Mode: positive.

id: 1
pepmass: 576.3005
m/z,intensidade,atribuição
213.1235,0.45,C10H17N2O3+
217.1223,0.47,C14H17O2+
229.1550,0.75,C11H21N2O3+
245.1283,0.26,C14H17N2O2+
266.1250,0.25,C11H16N5O3+
288.1928,0.26,
314.1714,1.00,
315.1711,0.21,C18H23N2O3+
331.1612,0.27,
332.1281,0.19,
350.1384,0.29,
363.1784,0.29,
376.1902,0.39,
428.2137,0.56,C18H30N5O7+ loss of C5H12N2O3
-> Best ion formula, uncertain: C23H42N7O10+. This spectrum alone may not be enough to confirm it. Confidence 0.65. tR 2.2 min.

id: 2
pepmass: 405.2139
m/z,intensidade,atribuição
70.0656,0.09,C4H8N+
84.0810,0.27,C5H10N+
86.0969,0.12,C5H12N+
110.0712,0.08,C5H8N3+
120.0807,0.20,C8H10N+
129.1023,1.00,
130.1057,0.08,
159.0921,0.05,C10H11N2+
164.1071,0.07,C10H14NO+
212.1290,0.07,C11H18NO3+ loss of C9H11N3O2
230.1392,0.15,C11H20NO4+ loss of C9H9N3O
240.1341,0.17,C11H18N3O3+ loss of C9H11NO2
323.1978,0.14,C17H27N2O4+ loss of C3H2N2O
371.2195,0.06,
-> Tentatively Glu-Lys-Phe, NCCCCC(NC(=O)C(N)CCC(=O)O)C(=O)NC(Cc1ccccc1)C(=O)O or a related isomer (C20H30N4O6, [M+H-H2O]+). Confidence 0.50. tR 2.2 min.
Chance of each structure for C20H30N4O6 [M+H-H2O]+: Glu-Lys-Phe, NCCCCC(NC(=O)C(N)CCC(=O)O)C(=O)NC(Cc1ccccc1)C(=O)O (18%); none of these (82%)

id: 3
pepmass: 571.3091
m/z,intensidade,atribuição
70.0655,0.12,C4H8N+
129.1019,0.07,
133.0604,0.07,C4H9N2O3+
155.0816,0.07,C7H11N2O2+
197.1282,0.07,C10H17N2O2+
213.0867,0.13,C9H13N2O4+
215.1389,0.48,C10H19N2O3+
217.1318,0.08,
230.1136,1.00,C9H16N3O4+
231.1164,0.13,
243.1339,0.24,C11H19N2O4+
329.1822,0.07,C14H25N4O5+
331.1618,0.08,C13H23N4O6+
428.2149,0.12,
-> Best ion formula, uncertain: C25H43N6O9+. Confidence 0.57. tR 2.4 min.
Chance of each structure for C25H42N6O9 [M+H]+: CCC(C)C(NC(=O)C(N)CCC(=O)O)C(=O)NC(C(=O)N1CCCC1C(=O)NC(CC(N)=O)C(=O)O)C(C)C (29%); none of these (71%)

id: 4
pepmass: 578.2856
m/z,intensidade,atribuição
155.0901,0.20,
185.0923,0.29,C8H13N2O3+
217.1194,0.73,
229.1548,1.00,C11H21N2O3+
235.1190,0.31,C11H15N4O2+
266.1247,0.38,C11H16N5O3+
312.1921,0.24,C15H26N3O4+
314.1714,0.83,C14H24N3O5+
331.1624,0.21,
332.1272,0.25,C13H22N3O5S+
363.1781,0.34,
376.1908,0.30,C16H30N3O5S+
428.2148,0.32,C18H30N5O7+ loss of C6H14O2S
514.2866,0.25,C23H40N5O8+ loss of CH4OS
-> Best ion formula, uncertain: C24H44N5O9S+. A better scan would help confirm this. Confidence 0.69. tR 2.2 min.

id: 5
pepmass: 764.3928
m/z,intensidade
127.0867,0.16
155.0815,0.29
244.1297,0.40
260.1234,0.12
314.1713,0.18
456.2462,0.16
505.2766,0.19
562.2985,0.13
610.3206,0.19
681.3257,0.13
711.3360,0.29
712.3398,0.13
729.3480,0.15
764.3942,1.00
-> Low-mass fragments fit 155.0815 C7H11N2O2+, 127.0867 C6H11N2O+. tR 2.4 min.

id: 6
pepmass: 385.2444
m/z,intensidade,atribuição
70.0657,0.51,C4H8N+
86.0961,0.19,C5H12N+
110.0708,0.20,C5H8N3+
127.0864,0.11,C6H11N2O+
129.1020,0.11,
155.0841,0.10,
169.1336,0.27,C9H17N2O+
183.1491,1.00,C10H19N2O+
184.1522,0.14,
189.1235,0.28,C8H17N2O3+ loss of C10H16N2O2
197.1282,0.25,C10H17N2O2+ loss of C8H16N2O3
211.1440,0.42,C11H19N2O2+ loss of C7H14N2O3
229.1547,0.31,C11H21N2O3+ loss of C7H12N2O2
286.1764,0.79,C13H24N3O4+ loss of C5H9NO
-> C18H33N4O5+; most likely C18H32N4O5 as [M+H]+. No structure assigned. Class: Polypeptides. Confidence 0.89. tR 2.1 min.

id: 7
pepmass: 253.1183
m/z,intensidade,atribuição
103.0537,0.08,C8H7+ loss of C4H10N2O4
110.0713,0.07,
120.0808,1.00,C8H10N+ loss of C4H7NO4
121.0837,0.10,
131.0485,0.04,
148.1120,0.07,C10H14N+ loss of C2H3NO4
157.0766,0.04,C10H9N2+ loss of C2H8O4
166.0867,0.14,C9H12NO2+ loss of C3H5NO2
-> Tentatively Ser-phe, NC(CO)C(=O)NC(Cc1ccccc1)C(=O)O or a related isomer (C12H16N2O4, [M+H]+). Class: Carboxylic acids and derivatives. Confidence 0.66. tR 0.7 min.
Chance of each structure for C12H16N2O4 [M+H]+: Ser-phe, NC(CO)C(=O)NC(Cc1ccccc1)C(=O)O (39%); H-Phe-Ser-OH, NC(Cc1ccccc1)C(=O)NC(CO)C(=O)O (3%); none of these (58%)

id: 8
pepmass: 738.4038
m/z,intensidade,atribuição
183.1492,0.43,C10H19N2O+
211.1441,0.92,C11H19N2O2+
254.1135,0.30,C11H16N3O4+
275.1509,0.31,C14H19N4O2+
293.1615,1.00,C14H21N4O3+
326.2084,0.84,
349.1878,0.39,C17H25N4O4+
377.1824,0.63,C18H25N4O5+
395.1935,0.36,
413.2031,0.35,
618.3619,0.75,
619.3652,0.32,
702.3828,0.43,C34H52N7O9+ loss of 2 H2O
738.4053,0.39,C34H56N7O11+ (precursor)
-> C34H56N7O11+; most likely C34H55N7O11 as [M+H]+. No structure assigned. Confidence 0.78. tR 3.0 min.

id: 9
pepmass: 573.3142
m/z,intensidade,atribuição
70.0657,0.09,C4H8N+
120.0806,0.14,C8H10N+
155.0815,0.14,C7H11N2O2+
169.1083,0.12,C7H13N4O+
171.0765,0.11,C7H11N2O3+
197.1032,0.12,C8H13N4O2+
217.1333,0.17,C13H17N2O+
245.1282,0.10,C14H17N2O2+
331.1620,0.11,
413.2302,0.11,
428.2148,0.16,C21H28N6O4+•
476.2610,0.11,C22H34N7O5+ loss of C5H7NO
556.2887,0.19,C27H38N7O6+ loss of NH3
573.3148,1.00,C27H41N8O6+ (precursor)
-> Tentatively NC(N)=NCCCC(N)C(=O)NCC(=O)N1CCCC1C(=O)NC(Cc1ccccc1)C(=O)N1CCCC1C(=O)O or a related isomer (C27H40N8O6, [M+H]+). Class: Polypeptides. Confidence 0.50. tR 2.5 min.
Chance of each structure for C27H40N8O6 [M+H]+: NC(N)=NCCCC(N)C(=O)NCC(=O)N1CCCC1C(=O)NC(Cc1ccccc1)C(=O)N1CCCC1C(=O)O (10%); none of these (90%)

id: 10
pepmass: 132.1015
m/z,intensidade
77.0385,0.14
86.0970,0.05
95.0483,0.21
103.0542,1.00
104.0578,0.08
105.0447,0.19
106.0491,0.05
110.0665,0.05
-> Best ion formula, uncertain: C6H14NO2+. May be an in-source fragment. Much of the strong signal is not assigned to this ion. tR 0.5 min.

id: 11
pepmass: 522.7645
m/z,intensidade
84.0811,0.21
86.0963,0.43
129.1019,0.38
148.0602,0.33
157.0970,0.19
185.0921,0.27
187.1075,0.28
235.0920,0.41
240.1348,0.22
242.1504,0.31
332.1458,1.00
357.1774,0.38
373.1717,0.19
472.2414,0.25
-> Low-mass fragments fit 157.0970 C7H13N2O2+, 86.0963 C5H12N+, 84.0811 C5H10N+. tR 2.1 min.

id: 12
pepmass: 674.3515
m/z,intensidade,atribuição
147.0763,0.10,C5H11N2O3+
227.1026,0.03,
233.1286,0.14,C13H17N2O2+
244.1294,1.00,
245.1324,0.13,
261.1236,0.08,C14H17N2O3+
268.1658,0.06,C13H22N3O3+
407.1930,0.05,C19H27N4O6+
504.2457,0.19,C24H34N5O7+ loss of C8H14N2O2
505.2488,0.05,
-> Tentatively CC(N)C(=O)NC(C(=O)N1CCCC1C(=O)NC(Cc1ccc(O)cc1)C(=O)N1CCCC1C(=O)NC(CCC(N)=O)C(=O)O)C(C)C or a related isomer (C32H47N7O9, [M+H]+). Confidence 0.51. tR 2.5 min.
Chance of each structure for C32H47N7O9 [M+H]+: CC(N)C(=O)NC(C(=O)N1CCCC1C(=O)NC(Cc1ccc(O)cc1)C(=O)N1CCCC1C(=O)NC(CCC(N)=O)C(=O)O)C(C)C (51%); none of these (49%)

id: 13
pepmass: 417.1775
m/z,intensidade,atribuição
70.0654,0.43,C4H8N+
86.0967,0.31,C5H12N+
120.0809,0.25,C8H10N+
125.0708,0.29,C6H9N2O+
129.1019,0.28,
143.1176,0.23,C7H15N2O+
144.0806,0.30,C10H10N+
159.0914,1.00,C10H11N2+
166.0864,0.22,C9H12NO2+
169.1337,0.31,C9H17N2O+
183.1493,0.44,C10H19N2O+
197.1281,0.19,C10H17N2O2+
256.1449,0.39,C15H18N3O+ loss of C5H7NO5
303.0979,0.61,C15H15N2O5+ loss of C5H10N2O
-> Tentatively O=C(O)CC(NC(=O)C(Cc1c[nH]c2ccccc12)NC(=O)C1CCCN1)C(=O)O or a related isomer (C20H24N4O6, [M+H]+). Confidence 0.52. tR 1.6 min.
Chance of each structure for C20H24N4O6 [M+H]+: O=C(O)CC(NC(=O)C(Cc1c[nH]c2ccccc12)NC(=O)C1CCCN1)C(=O)O (43%); none of these (57%)

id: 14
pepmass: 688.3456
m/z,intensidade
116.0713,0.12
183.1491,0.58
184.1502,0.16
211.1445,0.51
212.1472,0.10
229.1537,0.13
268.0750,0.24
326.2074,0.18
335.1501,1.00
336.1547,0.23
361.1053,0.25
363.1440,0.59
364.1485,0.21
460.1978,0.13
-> Low-mass fragments fit 116.0713 C5H10NO2+. tR 4.3 min.

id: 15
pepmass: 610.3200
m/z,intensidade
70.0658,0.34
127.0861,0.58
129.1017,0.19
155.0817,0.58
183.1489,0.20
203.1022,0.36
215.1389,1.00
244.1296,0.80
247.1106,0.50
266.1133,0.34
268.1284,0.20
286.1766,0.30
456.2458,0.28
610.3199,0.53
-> Low-mass fragments fit 155.0817 C7H11N2O2+, 70.0658 C4H8N+. tR 2.3 min.

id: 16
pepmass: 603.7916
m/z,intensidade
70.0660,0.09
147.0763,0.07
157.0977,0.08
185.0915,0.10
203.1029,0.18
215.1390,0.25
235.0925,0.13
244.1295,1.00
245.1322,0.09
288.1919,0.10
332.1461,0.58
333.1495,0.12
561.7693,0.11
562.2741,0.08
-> Low-mass fragments fit 147.0763 C5H11N2O3+. tR 2.2 min.

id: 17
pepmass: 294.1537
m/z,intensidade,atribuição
72.0814,0.26,C4H10N+
84.0813,0.33,C5H10N+
86.0967,0.21,C5H12N+
116.0703,0.23,C5H10NO2+ loss of C7H14O5
120.0806,0.32,C8H10N+ loss of C4H14O7
128.1066,0.16,C7H14NO+ loss of C5H10O6
129.1020,0.20,
136.0756,0.24,C8H10NO+ loss of C4H14O6
161.0684,0.21,
212.1280,0.40,C11H18NO3+ loss of CH6O4
217.1548,0.18,
230.1389,1.00,C11H20NO4+ loss of CH2O2 + H2O
258.1334,0.43,C12H20NO5+ loss of 2 H2O
276.1441,0.23,C12H22NO6+ loss of H2O
-> Tentatively CC(C)CC(NC(C=O)C(O)C(O)C(O)CO)C(=O)O or a related isomer (C12H23NO7, [M+H]+). Class: Carboxylic acids and derivatives. Confidence 0.66. tR 0.4 min.
Chance of each structure for C12H23NO7 [M+H]+: CC(C)CC(NC(C=O)C(O)C(O)C(O)CO)C(=O)O (43%); CC(C)CC(NCC(=O)C(O)C(O)C(O)CO)C(=O)O (4%); CC(C)(C)C(N)C(=O)OCC(=O)C(O)C(O)C(O)CO (3%); none of these (50%)

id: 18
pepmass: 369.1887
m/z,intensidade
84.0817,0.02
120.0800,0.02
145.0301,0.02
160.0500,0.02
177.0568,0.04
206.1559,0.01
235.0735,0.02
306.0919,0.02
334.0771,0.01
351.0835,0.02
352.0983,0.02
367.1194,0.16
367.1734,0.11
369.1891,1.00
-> Low-mass fragments fit 120.0800 C8H10N+. tR 4.0 min.

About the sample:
MS platform: impact HD
Sample metadata: run type: medium control; extract: methanol-water (1:1); treatment: reference chemical compound mix; setting: anaerobic; material: culture medium; medium: diluted BHI; time: 48 h
Project: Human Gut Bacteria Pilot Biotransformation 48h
